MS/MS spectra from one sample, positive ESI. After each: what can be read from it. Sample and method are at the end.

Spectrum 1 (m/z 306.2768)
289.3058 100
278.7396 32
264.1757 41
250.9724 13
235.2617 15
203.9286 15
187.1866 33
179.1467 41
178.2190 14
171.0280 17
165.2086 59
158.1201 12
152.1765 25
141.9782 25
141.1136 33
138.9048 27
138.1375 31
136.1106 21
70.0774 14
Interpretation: Best ion formula, uncertain: C18H37NNaO+. Another ion of the same compound would help confirm this. Much of the strong signal is not assigned to this ion. Eluted at 1917 s.

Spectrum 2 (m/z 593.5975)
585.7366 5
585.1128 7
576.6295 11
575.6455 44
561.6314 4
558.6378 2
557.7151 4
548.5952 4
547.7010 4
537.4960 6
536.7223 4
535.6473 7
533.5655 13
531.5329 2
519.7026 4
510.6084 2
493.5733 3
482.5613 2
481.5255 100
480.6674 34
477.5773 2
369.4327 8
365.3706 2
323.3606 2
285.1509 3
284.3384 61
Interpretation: Reads as inorganic or metal-containing ion. Confidence 0.65. Eluted at 1920 s.

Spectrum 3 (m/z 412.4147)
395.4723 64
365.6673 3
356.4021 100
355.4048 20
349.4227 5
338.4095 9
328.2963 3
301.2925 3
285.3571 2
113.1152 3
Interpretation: Best ion formula, uncertain: C26H54NO2+. This scan alone may not settle the call. Eluted at 1938 s.

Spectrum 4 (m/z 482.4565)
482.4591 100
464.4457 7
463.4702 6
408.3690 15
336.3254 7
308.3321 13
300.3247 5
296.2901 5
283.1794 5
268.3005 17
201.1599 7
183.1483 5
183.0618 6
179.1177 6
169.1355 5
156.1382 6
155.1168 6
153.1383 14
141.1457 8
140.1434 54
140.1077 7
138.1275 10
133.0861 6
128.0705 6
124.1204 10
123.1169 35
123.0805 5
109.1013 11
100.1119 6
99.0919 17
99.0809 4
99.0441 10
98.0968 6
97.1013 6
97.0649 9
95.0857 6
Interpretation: Neutral losses: H2O to 464.4457. Tentative formulas, best first: C30H60NO3+ (67% of fragment height). If right, neutral C30H59NO3, [M+H]+. Under C30H60NO3+: fragment formulas: 464.4457 C30H58NO2+, 336.3254 C22H42NO+, 308.3321 C21H42N+, 300.3247 C19H42NO+, 268.3005 C18H38N+, 156.1382 C9H18NO+, 140.1434 C9H18N+, 140.1077 C8H14NO+, 138.1275 C9H16N+, 128.0705 C6H10NO2+, 123.1169 C9H15+, 123.0805 C8H11O+, 109.1013 C8H13+, 100.1119 C6H14N+, 99.0809 C6H11O+, 99.0441 C5H7O2+, 98.0968 C6H12N+, 97.1013 C7H13+, 97.0649 C6H9O+, 95.0857 C7H11+. Eluted at 1949 s.

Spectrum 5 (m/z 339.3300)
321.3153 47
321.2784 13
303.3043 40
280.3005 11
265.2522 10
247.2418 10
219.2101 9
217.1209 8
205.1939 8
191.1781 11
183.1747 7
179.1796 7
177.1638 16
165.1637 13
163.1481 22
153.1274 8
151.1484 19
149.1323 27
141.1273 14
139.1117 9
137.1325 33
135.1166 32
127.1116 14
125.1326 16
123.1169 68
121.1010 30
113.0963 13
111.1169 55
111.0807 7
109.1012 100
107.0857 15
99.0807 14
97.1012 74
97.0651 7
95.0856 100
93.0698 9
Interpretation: By mass alone: 137.1325 C10H17+, 135.1166 C10H15+, 125.1326 C9H17+, 123.1169 C9H15+, 121.1010 C9H13+, 111.1169 C8H15+, 109.1012 C8H13+, 107.0857 C8H11+, 97.1012 C7H13+, 97.0651 C6H9O+, 95.0856 C7H11+, 93.0698 C7H9+. Eluted at 1951 s.

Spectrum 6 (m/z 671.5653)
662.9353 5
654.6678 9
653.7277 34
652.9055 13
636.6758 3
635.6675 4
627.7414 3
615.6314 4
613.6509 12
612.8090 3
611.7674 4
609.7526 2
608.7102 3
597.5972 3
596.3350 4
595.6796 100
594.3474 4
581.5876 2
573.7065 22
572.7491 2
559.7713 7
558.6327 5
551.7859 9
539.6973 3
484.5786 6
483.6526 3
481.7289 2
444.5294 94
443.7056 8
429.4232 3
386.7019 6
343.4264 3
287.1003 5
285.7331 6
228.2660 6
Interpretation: Reads as inorganic or metal-containing ion. Confidence 0.65. Eluted at 1955 s.

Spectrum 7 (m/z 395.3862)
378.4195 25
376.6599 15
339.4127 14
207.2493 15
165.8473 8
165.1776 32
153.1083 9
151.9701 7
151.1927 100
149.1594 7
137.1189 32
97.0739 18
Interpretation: Best ion formula, uncertain: C26H51O2+. This scan alone may not settle the call. Much of the strong signal is not assigned to this ion. Eluted at 1971 s.

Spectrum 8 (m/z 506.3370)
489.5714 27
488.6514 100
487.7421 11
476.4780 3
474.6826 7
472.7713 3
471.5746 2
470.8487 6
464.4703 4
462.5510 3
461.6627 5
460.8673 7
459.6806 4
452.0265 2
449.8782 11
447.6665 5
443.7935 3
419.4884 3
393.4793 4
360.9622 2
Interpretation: Best ion formula, uncertain: C29H49NO4P+. Another ion of the same compound would help confirm this. Eluted at 1980 s.

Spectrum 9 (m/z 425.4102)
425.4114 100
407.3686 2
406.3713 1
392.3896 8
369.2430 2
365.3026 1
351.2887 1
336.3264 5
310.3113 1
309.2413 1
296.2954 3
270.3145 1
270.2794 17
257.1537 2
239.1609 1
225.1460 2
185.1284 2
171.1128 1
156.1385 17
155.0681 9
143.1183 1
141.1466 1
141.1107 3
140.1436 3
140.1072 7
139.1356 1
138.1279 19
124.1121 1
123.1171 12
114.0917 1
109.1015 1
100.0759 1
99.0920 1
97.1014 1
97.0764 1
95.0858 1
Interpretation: By mass alone: 140.1436 C9H18N+, 138.1279 C9H16N+, 123.1171 C9H15+, 114.0917 C6H12NO+, 109.1015 C8H13+, 99.0920 C5H11N2+, 97.0764 C5H9N2+, 95.0858 C7H11+. Tentative formulas, best first: C26H53N2O2+ (76% of fragment height). Eluted at 1984 s.

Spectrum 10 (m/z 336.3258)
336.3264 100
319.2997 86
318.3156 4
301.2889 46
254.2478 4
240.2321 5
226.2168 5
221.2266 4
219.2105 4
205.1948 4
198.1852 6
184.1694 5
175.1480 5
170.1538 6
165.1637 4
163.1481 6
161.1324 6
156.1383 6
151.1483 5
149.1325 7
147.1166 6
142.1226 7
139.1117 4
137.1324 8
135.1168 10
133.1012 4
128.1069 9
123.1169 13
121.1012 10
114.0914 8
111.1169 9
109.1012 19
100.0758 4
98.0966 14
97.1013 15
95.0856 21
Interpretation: Tentatively the lipid FA 22:2 amide (C22H41NO, [M+H]+). Confidence 0.81. Eluted at 2001 s.
Assigned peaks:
  95.0856 C7H11+
  97.1013 C7H13+
  98.0966 C6H12N+
  100.0758 C5H10NO+
  109.1012 C8H13+
  111.1169 C8H15+
  114.0914 C6H12NO+
  121.1012 C9H13+
  123.1169 C9H15+
  128.1069 C7H14NO+
  133.1012 C10H13+
  135.1168 C10H15+
  137.1324 C10H17+
  139.1117 C9H15O+
  142.1226 C8H16NO+
  147.1166 C11H15+
  149.1325 C11H17+
  151.1483 C11H19+
  156.1383 C9H18NO+
  161.1324 C12H17+
  163.1481 C12H19+
  165.1637 C12H21+
  170.1538 C10H20NO+
  175.1480 C13H19+
  184.1694 C11H22NO+
  198.1852 C12H24NO+
  205.1948 C15H25+
  219.2105 C16H27+
  221.2266 C16H29+
  226.2168 C14H28NO+
  240.2321 C15H30NO+ loss of C7H12
  254.2478 C16H32NO+ loss of C6H10
  301.2889 C22H37+ loss of H2O + NH3
  318.3156 C22H40N+ loss of H2O
  319.2997 C22H39O+ loss of NH3
  336.3264 C22H42NO+ (precursor)

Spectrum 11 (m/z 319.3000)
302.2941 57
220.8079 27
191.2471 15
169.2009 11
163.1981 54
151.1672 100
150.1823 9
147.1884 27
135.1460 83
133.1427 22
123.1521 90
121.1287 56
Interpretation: The ion is C22H39O+. This scan alone may not settle the call. Much of the strong signal is not assigned to this ion. Eluted at 2007 s.

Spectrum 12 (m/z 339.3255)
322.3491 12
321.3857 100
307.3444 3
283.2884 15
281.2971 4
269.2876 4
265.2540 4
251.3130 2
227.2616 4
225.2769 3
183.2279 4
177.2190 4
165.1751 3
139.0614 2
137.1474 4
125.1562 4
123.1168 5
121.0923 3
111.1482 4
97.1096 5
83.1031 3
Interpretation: Best ion formula, uncertain: C22H43O2+. Much of the strong signal is not assigned to this ion. Eluted at 2012 s.

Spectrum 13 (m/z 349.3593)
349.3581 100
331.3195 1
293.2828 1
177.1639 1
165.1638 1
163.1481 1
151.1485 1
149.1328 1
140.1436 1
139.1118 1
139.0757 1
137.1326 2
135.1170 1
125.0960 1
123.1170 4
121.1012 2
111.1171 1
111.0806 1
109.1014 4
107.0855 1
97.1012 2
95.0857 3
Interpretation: Best ion formula, uncertain: C23H45N2+. Confidence 0.73. Eluted at 2013 s.
Assigned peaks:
  95.0857 C7H11+
  97.1012 C7H13+
  107.0855 C8H11+
  109.1014 C8H13+
  111.1171 C8H15+
  121.1012 C9H13+
  123.1170 C9H15+
  135.1170 C10H15+
  137.1326 C10H17+
  140.1436 C9H18N+
  149.1328 C11H17+
  151.1485 C11H19+
  163.1481 C12H19+
  165.1638 C12H21+
  177.1639 C13H21+
  349.3581 C23H45N2+ (precursor)

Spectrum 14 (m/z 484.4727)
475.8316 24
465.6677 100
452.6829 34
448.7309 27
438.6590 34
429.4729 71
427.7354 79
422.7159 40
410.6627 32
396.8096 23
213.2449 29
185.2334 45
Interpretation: Best ion formula, uncertain: C30H62NO3+. This scan alone may not settle the call. Eluted at 2015 s.

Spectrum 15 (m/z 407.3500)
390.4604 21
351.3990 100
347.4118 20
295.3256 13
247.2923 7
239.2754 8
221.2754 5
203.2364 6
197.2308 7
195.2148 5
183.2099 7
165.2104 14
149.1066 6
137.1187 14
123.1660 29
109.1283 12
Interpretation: Best ion formula, uncertain: C24H48NaO3+. This scan alone may not settle the call. Eluted at 2021 s.

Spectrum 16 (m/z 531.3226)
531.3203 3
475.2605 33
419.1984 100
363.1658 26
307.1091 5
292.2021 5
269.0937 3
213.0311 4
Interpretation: Best ion formula, uncertain: C31H48O5P+. Confidence 0.62. Eluted at 2042 s.
Assigned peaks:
  213.0311 C9H10O4P+
  307.1091 C16H20O4P+
  419.1984 C23H32O5P+
  475.2605 C27H40O5P+ loss of C4H8
  531.3203 C31H48O5P+ (precursor)

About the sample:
Organism: Homo sapiens
Instrument: LTQ Orbitrap Velos
Study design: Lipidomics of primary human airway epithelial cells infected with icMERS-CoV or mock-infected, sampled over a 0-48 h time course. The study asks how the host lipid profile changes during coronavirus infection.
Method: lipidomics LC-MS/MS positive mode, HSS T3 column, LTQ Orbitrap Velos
Material: primary human airway epithelial cells
Treatment: icMERS-CoV infection
Time: 12 h
Data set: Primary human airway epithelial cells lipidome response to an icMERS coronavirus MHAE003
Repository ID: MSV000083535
